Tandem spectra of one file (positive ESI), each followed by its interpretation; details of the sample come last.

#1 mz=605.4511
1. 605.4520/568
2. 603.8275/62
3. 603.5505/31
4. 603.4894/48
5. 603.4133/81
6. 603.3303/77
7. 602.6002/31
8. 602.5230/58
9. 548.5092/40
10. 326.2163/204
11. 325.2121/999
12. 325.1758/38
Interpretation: Ion formula probably C35H66KO5+. Another ion of the same compound would help confirm this. tR 631 s.

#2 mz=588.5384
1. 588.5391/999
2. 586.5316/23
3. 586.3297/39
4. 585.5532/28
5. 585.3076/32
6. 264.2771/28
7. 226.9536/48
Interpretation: Likely inorganic or metal-containing ion. This scan alone may not settle the call. tR 677 s.

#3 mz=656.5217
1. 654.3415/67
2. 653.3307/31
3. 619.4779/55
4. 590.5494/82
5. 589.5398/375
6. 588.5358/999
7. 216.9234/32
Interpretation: Likely inorganic or metal-containing ion. tR 677 s.

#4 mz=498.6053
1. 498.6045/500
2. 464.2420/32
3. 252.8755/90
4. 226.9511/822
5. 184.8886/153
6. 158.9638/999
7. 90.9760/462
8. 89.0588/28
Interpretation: Likely inorganic or metal-containing ion. tR 728 s.

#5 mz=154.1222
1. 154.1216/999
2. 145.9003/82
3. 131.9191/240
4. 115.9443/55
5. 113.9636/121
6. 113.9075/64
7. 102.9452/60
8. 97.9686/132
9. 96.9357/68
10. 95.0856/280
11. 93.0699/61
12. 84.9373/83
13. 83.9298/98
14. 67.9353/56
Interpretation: Ion formula probably C9H16NO+. tR 742 s.

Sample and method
Organism: Homo sapiens
Acquired on: maXis
Preparation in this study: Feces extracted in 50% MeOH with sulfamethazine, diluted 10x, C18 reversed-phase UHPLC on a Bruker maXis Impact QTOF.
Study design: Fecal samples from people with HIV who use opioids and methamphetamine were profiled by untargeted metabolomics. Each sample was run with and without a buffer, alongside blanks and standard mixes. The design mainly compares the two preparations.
Sample metadata: method: C18 RP-UHPLC, Bruker maXis Impact; treatment: no buffer; extract: 50% methanol; material: feces; clinical group: HIV infection with opioid and methamphetamine addiction
Data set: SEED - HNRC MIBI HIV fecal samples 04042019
